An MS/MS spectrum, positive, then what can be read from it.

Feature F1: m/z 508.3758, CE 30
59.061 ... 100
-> Tentative composition C28H50N3O5+. Another ion of the same compound would help confirm this. Confidence 0.79. It comes off at 5.0 min.
Assigned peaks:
  m/z 59.061 C2H7N2+

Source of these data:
Sample origin: Homo sapiens
MS platform: Thermo Q Exactive Plus Orbitrap
Sample metadata: material: jejunum lumen supernatant; method: HILIC, positive mode; time: time point 6; factor: Time point 6
Title: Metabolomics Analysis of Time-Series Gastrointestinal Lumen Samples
